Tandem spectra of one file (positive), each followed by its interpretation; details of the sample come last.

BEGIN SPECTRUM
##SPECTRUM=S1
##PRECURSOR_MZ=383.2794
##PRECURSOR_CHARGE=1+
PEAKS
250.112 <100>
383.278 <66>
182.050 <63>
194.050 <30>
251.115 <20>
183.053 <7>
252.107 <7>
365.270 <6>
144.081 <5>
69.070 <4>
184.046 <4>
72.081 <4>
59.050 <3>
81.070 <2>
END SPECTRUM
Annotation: Best ion formula, uncertain: C22H39O5+. This scan alone may not settle the call. Much of the strong signal is not assigned to this ion. Eluted at 3.7 min.

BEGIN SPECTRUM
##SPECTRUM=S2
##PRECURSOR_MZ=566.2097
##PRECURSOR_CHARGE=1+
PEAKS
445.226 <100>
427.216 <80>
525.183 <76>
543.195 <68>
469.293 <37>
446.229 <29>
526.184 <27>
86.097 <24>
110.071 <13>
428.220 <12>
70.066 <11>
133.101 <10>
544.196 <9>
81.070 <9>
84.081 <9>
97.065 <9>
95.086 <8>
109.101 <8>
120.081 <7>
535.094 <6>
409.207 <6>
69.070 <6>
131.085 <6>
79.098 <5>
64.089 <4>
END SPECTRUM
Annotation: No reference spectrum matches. Formula: undetermined. Low-mass fragments fit 133.101 C10H13+, 131.085 C10H11+, 120.081 C8H10N+, 109.101 C8H13+, 95.086 C7H11+, 86.097 C5H12N+, 84.081 C5H10N+, 81.070 C6H9+, 70.066 C4H8N+, 69.070 C5H9+. Commonly read as 86.097 (leucine or isoleucine immonium), though other structures fit. Eluted at 3.7 min.

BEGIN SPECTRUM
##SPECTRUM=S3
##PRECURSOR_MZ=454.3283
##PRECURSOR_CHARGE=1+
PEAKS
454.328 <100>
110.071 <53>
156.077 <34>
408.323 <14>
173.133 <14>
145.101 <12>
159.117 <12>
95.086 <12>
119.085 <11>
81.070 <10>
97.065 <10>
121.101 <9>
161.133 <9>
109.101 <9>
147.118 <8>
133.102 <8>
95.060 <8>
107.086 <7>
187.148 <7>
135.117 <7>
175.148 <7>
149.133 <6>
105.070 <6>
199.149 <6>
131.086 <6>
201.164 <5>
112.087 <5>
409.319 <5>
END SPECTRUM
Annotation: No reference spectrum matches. Ranked ion formulas (unconfirmed): C24H44N3O5+ 0.88. If right, neutral C24H43N3O5, [M+H]+. Assuming C24H44N3O5+: assigned ions: 408.323 C23H42N3O3+, 201.164 C15H21+, 199.149 C15H19+, 187.148 C14H19+, 175.148 C13H19+, 173.133 C13H17+, 161.133 C12H17+, 159.117 C12H15+, 156.077 C6H10N3O2+, 149.133 C11H17+, 147.118 C11H15+, 145.101 C11H13+, 135.117 C10H15+, 133.102 C10H13+, 131.086 C10H11+, 121.101 C9H13+, 119.085 C9H11+, 112.087 C5H10N3+, 110.071 C5H8N3+, 109.101 C8H13+, 107.086 C8H11+, 105.070 C8H9+, 97.065 C6H9O+, 95.086 C7H11+, 95.060 C5H7N2+, 81.070 C6H9+. Neutral losses: CH2O2 to 408.323. Eluted at 3.7 min.

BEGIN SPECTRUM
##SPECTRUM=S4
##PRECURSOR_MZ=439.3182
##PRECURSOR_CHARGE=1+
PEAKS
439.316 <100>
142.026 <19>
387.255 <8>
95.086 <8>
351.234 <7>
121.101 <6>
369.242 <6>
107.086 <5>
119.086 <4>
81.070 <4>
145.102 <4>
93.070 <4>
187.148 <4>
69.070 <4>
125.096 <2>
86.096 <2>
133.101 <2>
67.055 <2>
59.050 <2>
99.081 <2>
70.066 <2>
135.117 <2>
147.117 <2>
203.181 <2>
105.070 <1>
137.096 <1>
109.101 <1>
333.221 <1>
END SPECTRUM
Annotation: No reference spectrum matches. Formula: undetermined. Low-mass fragments fit 147.117 C11H15+, 145.102 C11H13+, 135.117 C10H15+, 133.101 C10H13+, 121.101 C9H13+, 119.086 C9H11+, 109.101 C8H13+, 107.086 C8H11+, 105.070 C8H9+, 95.086 C7H11+, 93.070 C7H9+, 86.096 C5H12N+, 81.070 C6H9+, 70.066 C4H8N+, 69.070 C5H9+, 67.055 C5H7+, 59.050 C3H7O+. Eluted at 3.7 min.

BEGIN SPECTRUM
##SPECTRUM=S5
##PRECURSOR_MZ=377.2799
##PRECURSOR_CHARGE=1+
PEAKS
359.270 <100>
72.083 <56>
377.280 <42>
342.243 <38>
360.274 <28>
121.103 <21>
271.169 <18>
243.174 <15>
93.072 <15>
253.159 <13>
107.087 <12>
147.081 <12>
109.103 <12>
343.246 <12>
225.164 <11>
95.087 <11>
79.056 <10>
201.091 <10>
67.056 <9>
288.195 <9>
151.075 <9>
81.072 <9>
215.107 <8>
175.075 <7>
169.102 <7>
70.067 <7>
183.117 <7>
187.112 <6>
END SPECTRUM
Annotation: Best ion formula, uncertain: C22H37N2O3+. This scan alone may not settle the call. Eluted at 3.7 min.

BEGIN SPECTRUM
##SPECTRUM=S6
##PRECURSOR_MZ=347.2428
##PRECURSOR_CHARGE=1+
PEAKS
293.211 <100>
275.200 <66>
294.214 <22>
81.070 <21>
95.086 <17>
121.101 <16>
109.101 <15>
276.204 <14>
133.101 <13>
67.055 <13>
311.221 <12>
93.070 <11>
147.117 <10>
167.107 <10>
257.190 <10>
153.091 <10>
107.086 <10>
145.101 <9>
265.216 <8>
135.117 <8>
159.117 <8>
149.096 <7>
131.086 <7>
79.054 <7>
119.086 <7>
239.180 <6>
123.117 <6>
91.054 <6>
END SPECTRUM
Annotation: Ion C18H35O6+, likely [M+H]+ of C18H34O6; structure open. Estimated probability 1.00. Eluted at 3.7 min.
Peak assignments: 67.055 C5H7+ | 79.054 C6H7+ | 81.070 C6H9+ | 91.054 C7H7+ | 93.070 C7H9+ | 95.086 C7H11+ | 107.086 C8H11+ | 109.101 C8H13+ | 119.086 C9H11+ | 121.101 C9H13+ | 123.117 C9H15+ | 131.086 C10H11+ | 133.101 C10H13+ | 135.117 C10H15+ | 145.101 C11H13+ | 147.117 C11H15+ | 149.096 C10H13O+ | 153.091 C9H13O2+ | 159.117 C12H15+ | 167.107 C10H15O2+ | 257.190 C18H25O+ loss of H10O5 | 265.216 C17H29O2+ loss of CH6O4 | 275.200 C18H27O2+ loss of H8O4 | 293.211 C18H29O3+ loss of 3 H2O | 311.221 C18H31O4+ loss of 2 H2O
Ranked candidates for C18H34O6 [M+H]+: Phloionic acid, O=C(O)CCCCCCCC(O)C(O)CCCCCCCC(=O)O: 0.30 | something else: 0.70

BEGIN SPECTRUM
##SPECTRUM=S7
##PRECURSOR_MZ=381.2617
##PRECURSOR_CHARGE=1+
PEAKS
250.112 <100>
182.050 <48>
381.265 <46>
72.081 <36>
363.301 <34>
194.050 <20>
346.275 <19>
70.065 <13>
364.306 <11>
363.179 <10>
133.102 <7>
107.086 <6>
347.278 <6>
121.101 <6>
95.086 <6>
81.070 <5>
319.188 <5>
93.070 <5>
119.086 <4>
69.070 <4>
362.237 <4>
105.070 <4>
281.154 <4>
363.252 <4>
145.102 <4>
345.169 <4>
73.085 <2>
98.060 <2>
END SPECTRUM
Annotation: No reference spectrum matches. Formula: undetermined. Low-mass fragments fit 133.102 C10H13+, 121.101 C9H13+, 107.086 C8H11+, 95.086 C7H11+, 72.081 C4H10N+, 70.065 C4H8N+. Eluted at 3.7 min.

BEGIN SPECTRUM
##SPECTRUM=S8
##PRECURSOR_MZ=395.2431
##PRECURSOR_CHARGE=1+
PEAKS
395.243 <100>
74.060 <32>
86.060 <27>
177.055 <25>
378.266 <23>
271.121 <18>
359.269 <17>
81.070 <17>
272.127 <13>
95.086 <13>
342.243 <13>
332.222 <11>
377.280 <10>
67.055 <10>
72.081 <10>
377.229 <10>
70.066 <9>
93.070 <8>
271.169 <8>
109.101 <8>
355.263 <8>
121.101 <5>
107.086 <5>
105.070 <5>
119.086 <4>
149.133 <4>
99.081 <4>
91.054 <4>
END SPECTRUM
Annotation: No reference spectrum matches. Formula: undetermined. Low-mass fragments fit 149.133 C11H17+, 121.101 C9H13+, 119.086 C9H11+, 109.101 C8H13+, 107.086 C8H11+, 105.070 C8H9+, 95.086 C7H11+, 93.070 C7H9+, 91.054 C7H7+, 86.060 C4H8NO+, 81.070 C6H9+, 74.060 C3H8NO+, 72.081 C4H10N+, 70.066 C4H8N+, 67.055 C5H7+. Commonly read as 70.066 (proline immonium), though other structures fit. Eluted at 3.7 min.

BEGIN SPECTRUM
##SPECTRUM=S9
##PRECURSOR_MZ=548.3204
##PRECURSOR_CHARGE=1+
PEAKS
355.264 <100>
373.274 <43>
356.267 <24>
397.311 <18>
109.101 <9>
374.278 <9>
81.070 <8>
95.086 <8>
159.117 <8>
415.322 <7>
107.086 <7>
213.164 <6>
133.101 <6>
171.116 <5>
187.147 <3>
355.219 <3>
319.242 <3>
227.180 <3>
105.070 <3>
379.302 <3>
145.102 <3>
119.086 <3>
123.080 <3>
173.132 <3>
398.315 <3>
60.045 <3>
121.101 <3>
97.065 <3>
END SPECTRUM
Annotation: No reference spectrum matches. Ranked ion formulas (unconfirmed): C28H47NNaO8+ 0.13. Low-mass fragments fit 171.116 C13H15+, 159.117 C12H15+, 133.101 C10H13+, 109.101 C8H13+, 107.086 C8H11+, 95.086 C7H11+, 81.070 C6H9+. Eluted at 3.7 min.

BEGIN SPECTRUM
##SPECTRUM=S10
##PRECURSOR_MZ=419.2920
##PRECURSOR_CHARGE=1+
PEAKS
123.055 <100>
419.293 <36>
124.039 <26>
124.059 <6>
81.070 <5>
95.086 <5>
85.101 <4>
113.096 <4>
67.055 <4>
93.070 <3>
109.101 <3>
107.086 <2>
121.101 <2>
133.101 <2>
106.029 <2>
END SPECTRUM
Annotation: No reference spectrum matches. Ranked ion formulas (unconfirmed): C24H39N2O4+ 0.25. Low-mass fragments fit 95.086 C7H11+, 81.070 C6H9+. Eluted at 3.7 min.

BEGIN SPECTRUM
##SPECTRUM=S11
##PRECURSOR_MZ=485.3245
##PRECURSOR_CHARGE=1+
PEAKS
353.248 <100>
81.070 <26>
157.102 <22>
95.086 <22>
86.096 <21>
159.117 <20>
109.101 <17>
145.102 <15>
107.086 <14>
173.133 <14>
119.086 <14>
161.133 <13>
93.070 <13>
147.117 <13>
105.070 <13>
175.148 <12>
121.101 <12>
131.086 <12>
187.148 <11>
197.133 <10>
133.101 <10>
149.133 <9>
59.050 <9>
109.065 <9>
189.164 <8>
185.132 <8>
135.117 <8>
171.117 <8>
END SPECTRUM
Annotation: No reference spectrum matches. Ranked ion formulas (unconfirmed): C25H45N2O7+ 0.14. Low-mass fragments fit 173.133 C13H17+, 171.117 C13H15+, 161.133 C12H17+, 159.117 C12H15+, 157.102 C12H13+, 149.133 C11H17+, 147.117 C11H15+, 145.102 C11H13+, 135.117 C10H15+, 133.101 C10H13+, 131.086 C10H11+, 121.101 C9H13+, 119.086 C9H11+, 109.101 C8H13+, 107.086 C8H11+, 105.070 C8H9+, 95.086 C7H11+, 93.070 C7H9+, 86.096 C5H12N+, 81.070 C6H9+, 59.050 C3H7O+. Commonly read as 86.096 (leucine or isoleucine immonium), though other structures fit. Eluted at 3.7 min.

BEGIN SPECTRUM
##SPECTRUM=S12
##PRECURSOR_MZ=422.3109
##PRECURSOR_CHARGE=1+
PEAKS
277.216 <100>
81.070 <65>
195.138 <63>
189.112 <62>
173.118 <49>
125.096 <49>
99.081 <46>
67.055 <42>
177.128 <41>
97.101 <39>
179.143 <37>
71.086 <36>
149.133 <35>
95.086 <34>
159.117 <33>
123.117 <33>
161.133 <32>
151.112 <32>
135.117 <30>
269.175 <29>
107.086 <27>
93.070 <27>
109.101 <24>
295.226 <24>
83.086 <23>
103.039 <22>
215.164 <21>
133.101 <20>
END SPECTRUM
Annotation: Likely the lipid MG 18:1;O3 (C21H40O7, [M+NH4]+). Estimated probability 0.84. Eluted at 3.7 min.
Peak assignments: 67.055 C5H7+ | 71.086 C5H11+ | 81.070 C6H9+ | 83.086 C6H11+ | 93.070 C7H9+ | 95.086 C7H11+ | 97.101 C7H13+ | 99.081 C6H11O+ | 103.039 C4H7O3+ | 107.086 C8H11+ | 109.101 C8H13+ | 123.117 C9H15+ | 125.096 C8H13O+ | 133.101 C10H13+ | 135.117 C10H15+ | 149.133 C11H17+ | 151.112 C10H15O+ | 159.117 C12H15+ | 161.133 C12H17+ | 173.118 C9H17O3+ | 177.128 C12H17O+ | 179.143 C12H19O+ | 189.112 C9H17O4+ | 195.138 C12H19O2+ | 215.164 C12H23O3+ | 277.216 C18H29O2+ | 295.226 C18H31O3+

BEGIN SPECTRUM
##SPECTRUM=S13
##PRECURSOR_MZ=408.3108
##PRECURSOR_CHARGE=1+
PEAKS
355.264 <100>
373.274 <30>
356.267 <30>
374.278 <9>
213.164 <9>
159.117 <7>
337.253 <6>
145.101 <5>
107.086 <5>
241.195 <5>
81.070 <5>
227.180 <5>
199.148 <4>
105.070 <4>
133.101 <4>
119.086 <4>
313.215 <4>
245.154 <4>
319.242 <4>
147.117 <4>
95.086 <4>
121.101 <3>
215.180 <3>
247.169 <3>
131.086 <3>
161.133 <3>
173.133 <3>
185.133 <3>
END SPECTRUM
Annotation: Tentatively 7alpha-hydroxy-3-oxo-5beta-cholan-24-oate, CC(CCC(=O)O)C1CCC2C3C(O)CC4CC(=O)CCC4(C)C3CCC12C or a related isomer (C24H38O4, [M+NH4]+). Estimated probability 0.69. Eluted at 3.7 min.
Peak assignments: 81.070 C6H9+ | 105.070 C8H9+ | 107.086 C8H11+ | 119.086 C9H11+ | 133.101 C10H13+ | 145.101 C11H13+ | 159.117 C12H15+ | 199.148 C15H19+ | 213.164 C16H21+ | 313.215 C21H29O2+ loss of C3H13NO2 | 337.253 C24H33O+ loss of H9NO3 | 355.264 C24H35O2+ loss of 2 H2O + NH3 | 373.274 C24H37O3+ loss of H2O + NH3
Ranked candidates for C24H38O4 [M+NH4]+: Apocholic acid, CC(CCC(=O)O)C1CCC2=C3CCC4CC(O)CCC4(C)C3CC(O)C21C: 0.30 | 7alpha-hydroxy-3-oxo-5beta-cholan-24-oate, CC(CCC(=O)O)C1CCC2C3C(O)CC4CC(=O)CCC4(C)C3CCC12C: 0.12 | something else: 0.58

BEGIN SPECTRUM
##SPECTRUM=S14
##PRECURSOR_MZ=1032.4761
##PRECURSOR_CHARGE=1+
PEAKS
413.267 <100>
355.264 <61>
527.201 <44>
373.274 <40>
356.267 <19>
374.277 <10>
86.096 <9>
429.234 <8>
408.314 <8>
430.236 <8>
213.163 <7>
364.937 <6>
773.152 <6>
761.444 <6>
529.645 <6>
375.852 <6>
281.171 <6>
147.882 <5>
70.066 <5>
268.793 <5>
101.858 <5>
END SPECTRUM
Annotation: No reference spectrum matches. Formula: undetermined. Low-mass fragments fit 86.096 C5H12N+, 70.066 C4H8N+. Eluted at 3.8 min.

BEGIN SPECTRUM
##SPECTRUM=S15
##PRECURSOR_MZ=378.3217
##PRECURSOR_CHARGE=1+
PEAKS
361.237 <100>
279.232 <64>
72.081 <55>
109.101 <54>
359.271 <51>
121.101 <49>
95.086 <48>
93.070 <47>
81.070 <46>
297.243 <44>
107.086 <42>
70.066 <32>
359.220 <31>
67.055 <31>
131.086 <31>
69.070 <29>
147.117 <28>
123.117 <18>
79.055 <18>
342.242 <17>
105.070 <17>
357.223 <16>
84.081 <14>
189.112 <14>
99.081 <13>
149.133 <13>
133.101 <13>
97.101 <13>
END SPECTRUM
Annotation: Best ion formula, uncertain: C20H44NO5+. This scan alone may not settle the call. Estimated probability 0.76. Eluted at 3.8 min.
Peak assignments: 67.055 C5H7+ | 69.070 C5H9+ | 79.055 C6H7+ | 81.070 C6H9+ | 93.070 C7H9+ | 95.086 C7H11+ | 97.101 C7H13+ | 99.081 C6H11O+ | 105.070 C8H9+ | 107.086 C8H11+ | 109.101 C8H13+ | 121.101 C9H13+ | 123.117 C9H15+ | 131.086 C10H11+ | 133.101 C10H13+ | 147.117 C11H15+ | 149.133 C11H17+ | 189.112 C9H17O4+ | 279.232 C18H31O2+ loss of C2H13NO3 | 297.243 C18H33O3+ loss of C2H11NO2

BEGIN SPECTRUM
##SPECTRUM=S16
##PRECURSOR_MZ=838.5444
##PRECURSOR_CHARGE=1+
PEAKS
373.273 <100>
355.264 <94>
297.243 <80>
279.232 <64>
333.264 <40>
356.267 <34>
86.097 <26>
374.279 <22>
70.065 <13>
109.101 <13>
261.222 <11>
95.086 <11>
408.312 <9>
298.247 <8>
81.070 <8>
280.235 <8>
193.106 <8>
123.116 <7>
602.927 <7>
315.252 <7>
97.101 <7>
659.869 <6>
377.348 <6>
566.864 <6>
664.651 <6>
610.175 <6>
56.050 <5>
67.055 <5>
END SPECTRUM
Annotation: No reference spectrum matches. Formula: undetermined. Low-mass fragments fit 123.116 C9H15+, 109.101 C8H13+, 97.101 C7H13+, 95.086 C7H11+, 86.097 C5H12N+, 81.070 C6H9+, 70.065 C4H8N+, 67.055 C5H7+, 56.050 C3H6N+. Commonly read as 86.097 (leucine or isoleucine immonium), though other structures fit. Eluted at 3.8 min.

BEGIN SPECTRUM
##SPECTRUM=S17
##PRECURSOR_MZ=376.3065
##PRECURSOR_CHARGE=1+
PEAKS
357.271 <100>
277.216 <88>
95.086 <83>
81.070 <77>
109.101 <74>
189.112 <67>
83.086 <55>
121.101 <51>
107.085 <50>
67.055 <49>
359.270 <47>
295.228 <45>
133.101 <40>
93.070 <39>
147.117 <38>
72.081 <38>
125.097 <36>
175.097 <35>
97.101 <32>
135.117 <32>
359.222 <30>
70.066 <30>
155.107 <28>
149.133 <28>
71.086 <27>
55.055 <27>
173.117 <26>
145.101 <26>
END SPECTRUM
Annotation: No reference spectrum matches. Formula: undetermined. Low-mass fragments fit 149.133 C11H17+, 147.117 C11H15+, 145.101 C11H13+, 135.117 C10H15+, 133.101 C10H13+, 125.097 C8H13O+, 121.101 C9H13+, 109.101 C8H13+, 107.085 C8H11+, 97.101 C7H13+, 95.086 C7H11+, 93.070 C7H9+, 83.086 C6H11+, 81.070 C6H9+, 72.081 C4H10N+, 71.086 C5H11+, 70.066 C4H8N+, 67.055 C5H7+, 55.055 C4H7+. Commonly read as 70.066 (proline immonium), though other structures fit. Eluted at 3.8 min.

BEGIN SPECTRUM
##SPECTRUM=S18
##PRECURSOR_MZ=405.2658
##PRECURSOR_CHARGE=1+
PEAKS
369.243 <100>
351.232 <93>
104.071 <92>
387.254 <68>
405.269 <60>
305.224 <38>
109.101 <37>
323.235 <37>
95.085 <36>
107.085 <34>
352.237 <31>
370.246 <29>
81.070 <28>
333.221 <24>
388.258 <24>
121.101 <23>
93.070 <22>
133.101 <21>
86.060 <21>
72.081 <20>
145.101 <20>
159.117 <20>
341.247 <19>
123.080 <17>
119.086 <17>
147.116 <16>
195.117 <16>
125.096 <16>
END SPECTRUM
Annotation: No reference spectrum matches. Formula: undetermined. Neutral losses: H2O to 387.254. Low-mass fragments fit 159.117 C12H15+, 147.116 C11H15+, 145.101 C11H13+, 133.101 C10H13+, 121.101 C9H13+, 119.086 C9H11+, 109.101 C8H13+, 107.085 C8H11+, 104.071 C4H10NO2+, 95.085 C7H11+, 93.070 C7H9+, 86.060 C4H8NO+, 81.070 C6H9+, 72.081 C4H10N+. Eluted at 3.8 min.

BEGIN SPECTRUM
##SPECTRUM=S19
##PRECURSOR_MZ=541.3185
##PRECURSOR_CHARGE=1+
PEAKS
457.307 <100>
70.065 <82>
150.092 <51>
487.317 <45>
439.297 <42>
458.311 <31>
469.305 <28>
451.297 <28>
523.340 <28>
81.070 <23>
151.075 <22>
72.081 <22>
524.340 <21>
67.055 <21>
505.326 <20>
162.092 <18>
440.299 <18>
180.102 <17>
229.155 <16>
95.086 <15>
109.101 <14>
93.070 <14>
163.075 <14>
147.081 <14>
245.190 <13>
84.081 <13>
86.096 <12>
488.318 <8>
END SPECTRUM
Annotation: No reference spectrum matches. Formula: undetermined. Low-mass fragments fit 109.101 C8H13+, 95.086 C7H11+, 93.070 C7H9+, 86.096 C5H12N+, 84.081 C5H10N+, 81.070 C6H9+, 72.081 C4H10N+, 70.065 C4H8N+, 67.055 C5H7+. Commonly read as 70.065 (proline immonium), though other structures fit. Eluted at 3.8 min.

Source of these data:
Source: Mus musculus
Instrument: Q Exactive
Method: C18 UHPLC, Q Exactive, positive mode
Material: feces
Strain: C57BL/6N
Study: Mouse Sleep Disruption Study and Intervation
Keywords: Sleep Disruption
Accession: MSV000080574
